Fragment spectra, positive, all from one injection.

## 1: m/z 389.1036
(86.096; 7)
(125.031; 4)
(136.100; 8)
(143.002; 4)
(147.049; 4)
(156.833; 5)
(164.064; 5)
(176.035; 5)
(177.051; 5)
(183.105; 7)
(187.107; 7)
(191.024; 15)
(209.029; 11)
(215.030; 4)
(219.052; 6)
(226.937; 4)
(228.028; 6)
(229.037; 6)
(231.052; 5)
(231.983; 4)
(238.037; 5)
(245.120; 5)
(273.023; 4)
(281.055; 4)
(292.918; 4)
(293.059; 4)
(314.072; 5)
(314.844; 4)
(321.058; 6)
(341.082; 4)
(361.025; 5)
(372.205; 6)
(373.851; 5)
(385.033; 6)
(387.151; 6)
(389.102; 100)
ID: Losses from the precursor: C2H5NO2 to 314.072. Low-mass fragments fit 86.096 C5H12N+. No formula scored well. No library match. Retention 0.5 min.

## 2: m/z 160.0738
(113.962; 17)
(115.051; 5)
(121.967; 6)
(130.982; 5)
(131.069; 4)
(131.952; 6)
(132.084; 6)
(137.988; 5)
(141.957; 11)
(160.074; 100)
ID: Ion formula probably C10H10NO+. This scan alone may not settle the call. Retention 0.8 min.

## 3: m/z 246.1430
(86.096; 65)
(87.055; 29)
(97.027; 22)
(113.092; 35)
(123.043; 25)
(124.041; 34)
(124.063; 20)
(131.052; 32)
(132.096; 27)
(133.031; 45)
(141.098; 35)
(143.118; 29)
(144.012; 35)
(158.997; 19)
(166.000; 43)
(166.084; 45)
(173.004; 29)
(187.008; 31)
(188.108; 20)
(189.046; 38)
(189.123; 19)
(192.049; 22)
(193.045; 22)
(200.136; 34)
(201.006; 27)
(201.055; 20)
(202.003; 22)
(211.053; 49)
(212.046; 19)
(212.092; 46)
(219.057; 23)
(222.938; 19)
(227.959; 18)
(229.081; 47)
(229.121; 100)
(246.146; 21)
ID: Losses from the precursor: CH2O2 to 200.136. Low-mass fragments fit 87.055 C3H7N2O+, 86.096 C5H12N+. No formula scored well. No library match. Retention 0.9 min.

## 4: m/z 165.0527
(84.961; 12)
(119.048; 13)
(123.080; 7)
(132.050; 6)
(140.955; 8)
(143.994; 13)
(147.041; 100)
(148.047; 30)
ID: Ion formula probably C9H9O3+. This scan alone may not settle the call. Retention 1.6 min.

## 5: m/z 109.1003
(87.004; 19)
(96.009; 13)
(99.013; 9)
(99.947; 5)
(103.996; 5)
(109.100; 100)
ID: Ion formula probably C8H13+. May be an in-source fragment. Retention 2.3 min.

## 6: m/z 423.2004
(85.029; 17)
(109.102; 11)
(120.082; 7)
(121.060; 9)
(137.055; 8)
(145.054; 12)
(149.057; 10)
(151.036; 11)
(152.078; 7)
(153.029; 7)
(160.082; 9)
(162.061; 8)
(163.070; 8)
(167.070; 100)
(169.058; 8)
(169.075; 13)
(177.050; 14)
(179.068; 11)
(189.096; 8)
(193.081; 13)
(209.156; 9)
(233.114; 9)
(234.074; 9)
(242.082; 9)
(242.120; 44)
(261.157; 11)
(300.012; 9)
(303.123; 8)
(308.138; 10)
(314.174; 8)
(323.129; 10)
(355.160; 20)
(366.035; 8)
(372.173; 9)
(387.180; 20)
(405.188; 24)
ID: Ion formula probably C22H31O8+. This scan alone may not settle the call. Retention 2.4 min.

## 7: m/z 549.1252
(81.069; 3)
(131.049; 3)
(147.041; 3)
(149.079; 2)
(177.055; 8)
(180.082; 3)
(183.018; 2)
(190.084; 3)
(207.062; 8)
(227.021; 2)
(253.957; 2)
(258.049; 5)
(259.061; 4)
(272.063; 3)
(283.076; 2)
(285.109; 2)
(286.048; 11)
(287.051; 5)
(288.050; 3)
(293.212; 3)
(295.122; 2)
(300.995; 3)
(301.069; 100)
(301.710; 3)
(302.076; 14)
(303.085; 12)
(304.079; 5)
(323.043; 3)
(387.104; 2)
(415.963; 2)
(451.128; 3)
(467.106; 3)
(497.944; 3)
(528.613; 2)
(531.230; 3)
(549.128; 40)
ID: Ion formula probably C25H25O14+. Retention 3.3 min.
Assigned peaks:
- m/z 303.085 C16H15O6+
- m/z 301.069 C16H13O6+
- m/z 207.062 C11H11O4+
Chance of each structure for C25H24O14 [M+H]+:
- COc1c(OC2OC(COC(=O)CC(=O)O)C(O)C(O)C2O)cc2occ(-c3ccc(O)cc3)c(=O)c2c1O, p=0.21
- COc1c(OC2OC(COC(=O)CC(=O)O)C(O)C(O)C2O)cc2oc(-c3ccc(O)cc3)cc(=O)c2c1O, p=0.12
- Chrysoeriol 7-O-(6''-malonyl-glucoside), COc1cc(-c2cc(=O)c3c(O)cc(OC4OC(COC(=O)CC(=O)O)C(O)C(O)C4O)cc3o2)ccc1O, p=0.08
- something else, p=0.59

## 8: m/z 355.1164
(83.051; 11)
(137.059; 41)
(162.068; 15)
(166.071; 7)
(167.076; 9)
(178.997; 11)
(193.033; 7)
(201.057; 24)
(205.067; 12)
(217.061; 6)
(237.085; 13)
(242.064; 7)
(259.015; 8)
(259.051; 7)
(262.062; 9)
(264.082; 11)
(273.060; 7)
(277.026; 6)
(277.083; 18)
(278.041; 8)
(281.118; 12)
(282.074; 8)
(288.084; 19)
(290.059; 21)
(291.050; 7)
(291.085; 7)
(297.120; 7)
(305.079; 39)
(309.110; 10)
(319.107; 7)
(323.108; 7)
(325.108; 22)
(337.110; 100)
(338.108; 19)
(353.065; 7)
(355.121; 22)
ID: Ion formula probably C20H19O6+. This scan alone may not settle the call. Retention 3.5 min.

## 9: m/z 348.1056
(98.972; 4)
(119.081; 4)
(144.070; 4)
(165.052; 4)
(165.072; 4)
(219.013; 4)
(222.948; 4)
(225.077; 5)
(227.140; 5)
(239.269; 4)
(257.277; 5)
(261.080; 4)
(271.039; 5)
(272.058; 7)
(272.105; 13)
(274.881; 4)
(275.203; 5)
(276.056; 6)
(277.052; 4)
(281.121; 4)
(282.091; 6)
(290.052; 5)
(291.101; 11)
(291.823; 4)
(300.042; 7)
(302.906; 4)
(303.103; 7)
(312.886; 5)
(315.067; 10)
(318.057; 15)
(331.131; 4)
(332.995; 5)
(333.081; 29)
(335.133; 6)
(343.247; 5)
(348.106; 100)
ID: Ion formula probably C17H18NO7+. Retention 4.3 min.

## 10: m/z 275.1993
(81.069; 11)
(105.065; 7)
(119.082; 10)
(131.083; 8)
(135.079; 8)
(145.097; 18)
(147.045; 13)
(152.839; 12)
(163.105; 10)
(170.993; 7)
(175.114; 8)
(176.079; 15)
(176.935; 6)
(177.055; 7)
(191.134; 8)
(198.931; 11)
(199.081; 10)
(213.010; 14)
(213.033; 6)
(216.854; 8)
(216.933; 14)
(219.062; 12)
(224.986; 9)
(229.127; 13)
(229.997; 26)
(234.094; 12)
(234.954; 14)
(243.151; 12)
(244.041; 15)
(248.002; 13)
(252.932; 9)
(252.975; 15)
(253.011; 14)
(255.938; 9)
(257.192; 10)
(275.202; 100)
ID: Low-mass fragments fit 81.069 C6H9+. No formula scored well. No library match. Retention 6.5 min.

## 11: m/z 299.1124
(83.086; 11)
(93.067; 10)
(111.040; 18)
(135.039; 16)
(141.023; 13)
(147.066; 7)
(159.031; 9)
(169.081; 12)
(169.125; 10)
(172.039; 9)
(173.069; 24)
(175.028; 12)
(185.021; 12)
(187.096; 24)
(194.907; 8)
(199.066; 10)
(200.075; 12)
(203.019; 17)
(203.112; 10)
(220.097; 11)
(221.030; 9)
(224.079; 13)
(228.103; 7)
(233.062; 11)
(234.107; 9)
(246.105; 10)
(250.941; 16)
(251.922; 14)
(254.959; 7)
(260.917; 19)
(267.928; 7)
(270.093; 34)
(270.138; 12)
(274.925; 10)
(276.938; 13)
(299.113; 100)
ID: Losses from the precursor: C2H5NO2 to 224.079. Low-mass fragments fit 83.086 C6H11+. No formula scored well. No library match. Retention 6.7 min.

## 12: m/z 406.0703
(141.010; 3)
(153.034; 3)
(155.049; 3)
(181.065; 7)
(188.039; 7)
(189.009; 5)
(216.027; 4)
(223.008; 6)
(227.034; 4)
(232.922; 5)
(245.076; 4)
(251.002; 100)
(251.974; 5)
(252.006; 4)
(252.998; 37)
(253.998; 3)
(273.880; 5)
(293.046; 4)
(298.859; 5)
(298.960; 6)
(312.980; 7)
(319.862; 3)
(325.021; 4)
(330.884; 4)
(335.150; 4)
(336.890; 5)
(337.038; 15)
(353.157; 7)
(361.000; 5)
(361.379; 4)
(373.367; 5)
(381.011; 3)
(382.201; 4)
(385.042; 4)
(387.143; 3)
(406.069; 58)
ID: [M+H]+ of C19H17Cl2N3O3; best candidate, uncertain: Difenoconazole, CC1COC(Cn2cncn2)(c2ccc(Oc3ccc(Cl)cc3)cc2Cl)O1. Retention 6.9 min.
Assigned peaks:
- m/z 406.069 C19H18Cl2N3O3+ (precursor)
- m/z 337.038 C17H15Cl2O3+ (C2H3N3 lost)
- m/z 312.980 C17H7Cl2O2+ (C2H11N3O lost)
- m/z 251.002 C13H9Cl2O+ (C6H9N3O2 lost)
- m/z 189.009 C11H6ClO+
Chance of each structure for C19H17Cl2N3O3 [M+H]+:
- Difenoconazole, CC1COC(Cn2cncn2)(c2ccc(Oc3ccc(Cl)cc3)cc2Cl)O1, p=0.58
- something else, p=0.42

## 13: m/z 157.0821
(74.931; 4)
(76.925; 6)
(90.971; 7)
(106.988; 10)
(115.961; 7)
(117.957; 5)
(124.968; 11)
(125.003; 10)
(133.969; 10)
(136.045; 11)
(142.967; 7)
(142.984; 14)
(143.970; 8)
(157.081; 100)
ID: Ion formula probably C6H14NaO3+. The call may need more than this one scan. Retention 7.0 min.

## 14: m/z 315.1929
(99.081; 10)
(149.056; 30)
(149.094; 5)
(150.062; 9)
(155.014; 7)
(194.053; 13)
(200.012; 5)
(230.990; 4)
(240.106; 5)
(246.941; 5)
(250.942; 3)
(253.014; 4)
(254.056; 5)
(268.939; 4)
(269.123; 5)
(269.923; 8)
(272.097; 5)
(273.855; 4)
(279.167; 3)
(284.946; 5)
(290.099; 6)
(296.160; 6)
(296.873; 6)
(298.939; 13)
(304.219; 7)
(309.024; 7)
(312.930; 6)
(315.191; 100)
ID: Ion formula probably C18H28NaO3+. Another ion of the same compound would help confirm this. Retention 7.1 min.

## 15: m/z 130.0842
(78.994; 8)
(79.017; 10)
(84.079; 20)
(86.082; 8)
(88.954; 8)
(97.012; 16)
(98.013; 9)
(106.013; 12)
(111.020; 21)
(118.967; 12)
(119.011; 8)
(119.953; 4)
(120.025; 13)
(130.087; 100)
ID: Losses from the precursor: CH2O2 to 84.079. Low-mass fragments fit 84.079 C5H10N+. No formula scored well. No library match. Retention 9.1 min.

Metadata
Organism or sample type: Citrus sinensis
Mass spectrometer: maXis 4G
Preparation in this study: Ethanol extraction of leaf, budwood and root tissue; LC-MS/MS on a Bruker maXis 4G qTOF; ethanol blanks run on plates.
Sample metadata: strain: Parson Brown scion; disease rating: 2.5; genotype: rootstock Sour Orange; health: Survivor; material: Leaf; setting: orchard grove; extract: ethanol
Data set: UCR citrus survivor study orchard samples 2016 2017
